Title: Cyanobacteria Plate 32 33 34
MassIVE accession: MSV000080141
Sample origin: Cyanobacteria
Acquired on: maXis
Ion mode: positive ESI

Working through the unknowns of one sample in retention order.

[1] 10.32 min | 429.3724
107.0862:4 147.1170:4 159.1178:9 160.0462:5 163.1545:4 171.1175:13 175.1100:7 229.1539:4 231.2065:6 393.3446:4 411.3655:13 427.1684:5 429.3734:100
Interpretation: Composition C29H49O2+; not identified further.

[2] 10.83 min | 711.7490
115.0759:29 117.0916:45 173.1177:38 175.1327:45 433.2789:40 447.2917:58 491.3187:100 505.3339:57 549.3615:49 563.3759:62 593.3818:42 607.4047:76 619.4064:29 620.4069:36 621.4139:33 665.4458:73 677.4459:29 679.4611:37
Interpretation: Small ions: 173.1177 C9H17O3+, 117.0916 C6H13O2+, 115.0759 C6H11O2+. Formula: undetermined. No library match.

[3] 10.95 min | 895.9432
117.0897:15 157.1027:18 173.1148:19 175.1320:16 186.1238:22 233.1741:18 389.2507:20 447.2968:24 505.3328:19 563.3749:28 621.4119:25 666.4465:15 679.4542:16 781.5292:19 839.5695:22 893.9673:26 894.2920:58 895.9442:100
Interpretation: Formula: undetermined. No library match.

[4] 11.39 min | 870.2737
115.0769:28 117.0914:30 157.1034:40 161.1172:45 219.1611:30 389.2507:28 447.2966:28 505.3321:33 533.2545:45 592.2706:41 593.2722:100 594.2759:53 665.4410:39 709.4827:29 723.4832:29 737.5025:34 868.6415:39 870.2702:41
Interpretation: Small ions: 117.0914 C6H13O2+. Formula: undetermined. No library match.

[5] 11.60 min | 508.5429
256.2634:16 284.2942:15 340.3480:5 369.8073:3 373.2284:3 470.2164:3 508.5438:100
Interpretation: Ion formula probably C34H70NO+. Confidence 0.60.
Fragment ions: m/z 256.2634 C16H34NO+; m/z 284.2942 C18H38NO+; m/z 508.5438 C34H70NO+ precursor
Candidates for C34H69NO [M+H]+, with the chance of each: N-octadecylhexadecanamide, CCCCCCCCCCCCCCCCCCNC(=O)CCCCCCCCCCCCCCC (0.43); N-hexadecyloctadecanamide, CCCCCCCCCCCCCCCCCC(=O)NCCCCCCCCCCCCCCCC (0.04); something else (0.53)

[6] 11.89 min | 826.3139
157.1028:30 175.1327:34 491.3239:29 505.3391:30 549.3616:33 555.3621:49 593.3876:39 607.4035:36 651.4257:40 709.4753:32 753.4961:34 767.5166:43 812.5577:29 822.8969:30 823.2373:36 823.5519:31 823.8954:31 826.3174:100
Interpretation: Ion formula probably C38H52NO19+. Much of the strong signal is not assigned to this ion.
